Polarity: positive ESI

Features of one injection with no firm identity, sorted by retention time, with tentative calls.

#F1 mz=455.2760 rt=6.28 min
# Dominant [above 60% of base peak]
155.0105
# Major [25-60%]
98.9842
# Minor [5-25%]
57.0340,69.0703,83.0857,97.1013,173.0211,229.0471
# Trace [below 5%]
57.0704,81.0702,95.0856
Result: Tentatively the lipid LPG O-15:1 (C21H43O8P, [M+H]+).
Assigned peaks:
57.0340 C3H5O+
69.0703 C5H9+
83.0857 C6H11+
95.0856 C7H11+
97.1013 C7H13+
98.9842 H4O4P+
155.0105 C3H8O5P+
173.0211 C3H10O6P+
229.0471 C6H14O7P+

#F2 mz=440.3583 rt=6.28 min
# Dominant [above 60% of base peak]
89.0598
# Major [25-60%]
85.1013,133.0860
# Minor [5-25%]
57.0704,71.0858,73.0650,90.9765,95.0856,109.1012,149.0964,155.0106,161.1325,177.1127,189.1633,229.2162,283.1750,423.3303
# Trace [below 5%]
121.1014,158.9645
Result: Tentatively CCCCCCCCCCOCCOCCOCCOCCOCCOCCO or a related isomer (C22H46O7, [M+NH4]+). Class: Organooxygen compounds.
Possible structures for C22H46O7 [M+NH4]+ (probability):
CCCCCCCCCCOCCOCCOCCOCCOCCOCCO, p=0.61
CC(C)CCCCCCCOCCOCCOCCOCCOCCOCCO, p=0.06
something else, p=0.33
Assigned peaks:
57.0704 C4H9+
71.0858 C5H11+
73.0650 C4H9O+
85.1013 C6H13+
89.0598 C4H9O2+
95.0856 C7H11+
109.1012 C8H13+
133.0860 C6H13O3+
149.0964 C10H13O+
161.1325 C12H17+
177.1127 C8H17O4+
189.1633 C14H21+
229.2162 C14H29O2+
283.1750 C12H27O7+
423.3303 C22H47O7+ (loss of NH3)

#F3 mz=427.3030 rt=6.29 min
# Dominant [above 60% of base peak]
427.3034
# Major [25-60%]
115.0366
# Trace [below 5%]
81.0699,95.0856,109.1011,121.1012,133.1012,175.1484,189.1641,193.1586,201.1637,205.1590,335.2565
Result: Composition C22H44NaO6+; not identified further. A better scan would help confirm this.
Assigned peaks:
81.0699 C6H9+
95.0856 C7H11+
109.1011 C8H13+
115.0366 C3H8NaO3+
121.1012 C9H13+
133.1012 C10H13+
175.1484 C13H19+
189.1641 C14H21+
193.1586 C13H21O+
201.1637 C15H21+
205.1590 C14H21O+
427.3034 precursor

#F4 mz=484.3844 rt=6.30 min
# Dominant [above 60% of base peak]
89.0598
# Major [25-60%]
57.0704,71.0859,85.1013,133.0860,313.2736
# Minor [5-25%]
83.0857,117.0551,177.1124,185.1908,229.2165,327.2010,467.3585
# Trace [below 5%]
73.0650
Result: Tentatively CCCCCCCCCCOCCOCCOCCOCCOCCOCCOCCO or a related isomer (C24H50O8, [M+NH4]+). Class: Organooxygen compounds.
Possible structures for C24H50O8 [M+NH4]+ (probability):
CCCCCCCCCCOCCOCCOCCOCCOCCOCCOCCO, p=0.66
something else, p=0.34
Assigned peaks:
57.0704 C4H9+
71.0859 C5H11+
83.0857 C6H11+
85.1013 C6H13+
89.0598 C4H9O2+
117.0551 C5H9O3+
133.0860 C6H13O3+
177.1124 C8H17O4+
185.1908 C12H25O+
229.2165 C14H29O2+
327.2010 C14H31O8+
467.3585 C24H51O8+ (loss of NH3)

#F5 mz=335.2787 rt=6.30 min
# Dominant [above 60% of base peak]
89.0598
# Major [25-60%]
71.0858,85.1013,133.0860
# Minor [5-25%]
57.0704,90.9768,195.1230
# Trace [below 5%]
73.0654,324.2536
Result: Tentatively 2-[2-[2-(2-decoxyethoxy)ethoxy]ethoxy]ethanol, CCCCCCCCCCOCCOCCOCCOCCO or a related isomer (C18H38O5, [M+H]+).
Possible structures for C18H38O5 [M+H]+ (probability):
2-[2-[2-(2-decoxyethoxy)ethoxy]ethoxy]ethanol, CCCCCCCCCCOCCOCCOCCOCCO, p=0.69
something else, p=0.31
Assigned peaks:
57.0704 C4H9+
71.0858 C5H11+
73.0654 C4H9O+
85.1013 C6H13+
195.1230 C8H19O5+

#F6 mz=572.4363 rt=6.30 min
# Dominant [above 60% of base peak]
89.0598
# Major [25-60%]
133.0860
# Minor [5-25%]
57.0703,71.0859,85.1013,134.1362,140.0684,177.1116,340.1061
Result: Tentatively CCCCCCCCCCOCCOCCOCCOCCOCCOCCOCCOCCOCCO or a related isomer (C28H58O10, [M+NH4]+).
Possible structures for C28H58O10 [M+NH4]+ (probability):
CCCCCCCCCCOCCOCCOCCOCCOCCOCCOCCOCCOCCO, p=0.51
CC(C)CCCCCCCOCCOCCOCCOCCOCCOCCOCCOCCOCCO, p=0.04
something else, p=0.45
Assigned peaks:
57.0703 C4H9+
71.0859 C5H11+
85.1013 C6H13+
89.0598 C4H9O2+
133.0860 C6H13O3+
177.1116 C8H17O4+

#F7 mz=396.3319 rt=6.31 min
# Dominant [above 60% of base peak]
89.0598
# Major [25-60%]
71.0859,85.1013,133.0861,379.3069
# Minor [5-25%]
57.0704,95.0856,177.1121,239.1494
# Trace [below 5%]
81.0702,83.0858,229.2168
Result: Tentatively 2-[2-[2-[2-(2-decoxyethoxy)ethoxy]ethoxy]ethoxy]ethanol, CCCCCCCCCCOCCOCCOCCOCCOCCO or a related isomer (C20H42O6, [M+NH4]+).
Possible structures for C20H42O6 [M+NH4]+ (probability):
2-[2-[2-[2-(2-decoxyethoxy)ethoxy]ethoxy]ethoxy]ethanol, CCCCCCCCCCOCCOCCOCCOCCOCCO, p=0.52
CCCCC(C)CCCCOCCOCCOCCOCCOCCO, p=0.06
CCCCCCC(C)CCOCCOCCOCCOCCOCCO, p=0.05
CC(C)CCCCCCCOCCOCCOCCOCCOCCO, p=0.04
CCCCCC(C)CCCOCCOCCOCCOCCOCCO, p=0.04
something else, p=0.29
Assigned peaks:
57.0704 C4H9+
71.0859 C5H11+
85.1013 C6H13+
89.0598 C4H9O2+
95.0856 C7H11+
133.0861 C6H13O3+
177.1121 C8H17O4+
239.1494 C10H23O6+
379.3069 C20H43O6+ (loss of NH3)

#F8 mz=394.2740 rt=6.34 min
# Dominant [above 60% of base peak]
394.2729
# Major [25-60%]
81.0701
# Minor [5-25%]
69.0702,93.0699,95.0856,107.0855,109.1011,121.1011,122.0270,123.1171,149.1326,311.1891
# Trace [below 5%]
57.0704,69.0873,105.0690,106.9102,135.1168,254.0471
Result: Tentative formulas, best first: C26H36NO2+ (score 0.90, explains 81%). Top candidate: [M+H]+ of C26H35NO2. If C26H36NO2+: peaks explained: 149.1326 C11H17+, 135.1168 C10H15+, 123.1171 C9H15+, 121.1011 C9H13+, 109.1011 C8H13+, 107.0855 C8H11+, 105.0690 C8H9+, 95.0856 C7H11+, 93.0699 C7H9+, 81.0701 C6H9+, 69.0702 C5H9+, 57.0704 C4H9+.

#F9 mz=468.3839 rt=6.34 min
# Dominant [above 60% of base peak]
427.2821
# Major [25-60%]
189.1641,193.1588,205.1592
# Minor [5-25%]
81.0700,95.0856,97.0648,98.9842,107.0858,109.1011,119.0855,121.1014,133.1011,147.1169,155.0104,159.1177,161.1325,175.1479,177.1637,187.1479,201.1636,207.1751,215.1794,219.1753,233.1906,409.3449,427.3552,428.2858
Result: Fragments with one fitting formula: 161.1325 C12H17+, 159.1177 C12H15+, 147.1169 C11H15+, 133.1011 C10H13+, 121.1014 C9H13+, 119.0855 C9H11+, 109.1011 C8H13+, 107.0858 C8H11+, 95.0856 C7H11+, 81.0700 C6H9+.

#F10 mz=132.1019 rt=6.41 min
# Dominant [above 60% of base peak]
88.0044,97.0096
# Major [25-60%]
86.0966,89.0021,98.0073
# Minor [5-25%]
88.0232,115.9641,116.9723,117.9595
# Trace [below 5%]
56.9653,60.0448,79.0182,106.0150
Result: Composition C6H14NO2+; not identified further. Some main peaks are unassigned, so the spectrum may be mixed.

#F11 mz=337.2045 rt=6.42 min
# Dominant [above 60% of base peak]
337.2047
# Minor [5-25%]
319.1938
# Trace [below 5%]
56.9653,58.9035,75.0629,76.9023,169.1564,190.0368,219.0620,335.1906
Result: Tentative formulas, best first: C17H29N4OS+ (score 0.26, explains 47%). Mass differences fit H2O to 319.1938.

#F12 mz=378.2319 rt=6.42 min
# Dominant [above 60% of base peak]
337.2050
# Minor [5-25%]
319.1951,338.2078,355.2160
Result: Unknown.

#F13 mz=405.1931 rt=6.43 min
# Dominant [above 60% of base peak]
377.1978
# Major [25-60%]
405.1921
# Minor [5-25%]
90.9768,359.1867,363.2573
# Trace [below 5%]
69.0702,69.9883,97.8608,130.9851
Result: Tentative composition C23H25N4O3+. A better scan would help confirm this.
Assigned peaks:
359.1867 C22H23N4O+ (loss of CH2O2)
377.1978 C22H25N4O2+ (loss of CO)
405.1921 precursor

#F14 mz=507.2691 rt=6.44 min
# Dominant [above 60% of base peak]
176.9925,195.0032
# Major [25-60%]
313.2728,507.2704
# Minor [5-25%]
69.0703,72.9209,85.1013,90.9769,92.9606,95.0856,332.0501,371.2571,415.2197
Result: Likely the lipid LPG 16:0 (C22H45O9P, [M+Na]+).
Assigned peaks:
69.0703 C5H9+
85.1013 C6H13+
95.0856 C7H11+
176.9925 C3H7NaO5P+
195.0032 C3H9NaO6P+
313.2728 C19H37O3+
371.2571 C17H40O6P+
507.2704 precursor

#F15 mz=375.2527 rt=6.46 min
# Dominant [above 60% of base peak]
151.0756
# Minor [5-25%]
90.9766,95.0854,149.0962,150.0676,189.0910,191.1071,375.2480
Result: Ion C23H35O4+, likely [M+H]+ of C23H34O4; structure open.
Possible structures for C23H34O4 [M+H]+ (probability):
CC(=CCCC1(C)CCc2cc(O)c(C)c(C)c2O1)CCCC(C)C(=O)O, p=0.42
something else, p=0.58
Assigned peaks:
95.0854 C7H11+
149.0962 C10H13O+
151.0756 C9H11O2+
189.0910 C12H13O2+
191.1071 C12H15O2+

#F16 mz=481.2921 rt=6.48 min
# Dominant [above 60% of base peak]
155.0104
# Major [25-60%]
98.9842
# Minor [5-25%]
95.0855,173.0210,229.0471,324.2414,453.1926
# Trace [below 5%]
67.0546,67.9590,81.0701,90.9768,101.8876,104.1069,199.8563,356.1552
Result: Ion C23H46O8P+, likely [M+H]+ of C23H45O8P; structure open. Class: Glycerophospholipids.
Assigned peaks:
95.0855 C7H11+
98.9842 H4O4P+
155.0104 C3H8O5P+
173.0210 C3H10O6P+
229.0471 C6H14O7P+

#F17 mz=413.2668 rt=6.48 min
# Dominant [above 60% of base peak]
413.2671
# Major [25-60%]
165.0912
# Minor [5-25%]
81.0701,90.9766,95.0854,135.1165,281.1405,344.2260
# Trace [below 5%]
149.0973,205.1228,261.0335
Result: Tentative composition C26H37O4+. A better scan would help confirm this.
Assigned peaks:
81.0701 C6H9+
95.0854 C7H11+
135.1165 C10H15+
165.0912 C10H13O2+
205.1228 C13H17O2+
413.2671 precursor

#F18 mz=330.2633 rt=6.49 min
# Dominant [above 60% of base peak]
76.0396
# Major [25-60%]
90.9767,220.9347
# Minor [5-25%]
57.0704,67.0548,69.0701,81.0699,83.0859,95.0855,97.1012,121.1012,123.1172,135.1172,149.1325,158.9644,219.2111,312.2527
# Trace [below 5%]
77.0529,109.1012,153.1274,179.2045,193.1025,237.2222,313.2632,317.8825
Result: Tentatively 3-hydroxyhexadecanoyl glycine, CCCCCCCCCCCCCC(O)CC(=O)NCC(=O)O or a related isomer (C18H35NO4, [M+H]+). Class: Carboxylic acids and derivatives.
Possible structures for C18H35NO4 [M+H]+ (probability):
3-hydroxyhexadecanoyl glycine, CCCCCCCCCCCCCC(O)CC(=O)NCC(=O)O, p=0.69
something else, p=0.31
Assigned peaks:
57.0704 C4H9+
67.0548 C5H7+
69.0701 C5H9+
76.0396 C2H6NO2+
81.0699 C6H9+
83.0859 C6H11+
95.0855 C7H11+
97.1012 C7H13+
109.1012 C8H13+
121.1012 C9H13+
123.1172 C9H15+
135.1172 C10H15+
149.1325 C11H17+
153.1274 C10H17O+
219.2111 C16H27+
237.2222 C16H29O+ (loss of C2H7NO3)
312.2527 C18H34NO3+ (loss of H2O)

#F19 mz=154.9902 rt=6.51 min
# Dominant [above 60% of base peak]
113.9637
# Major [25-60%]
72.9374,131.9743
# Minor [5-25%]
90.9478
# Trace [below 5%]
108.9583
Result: Reads as inorganic or metal-containing ion.
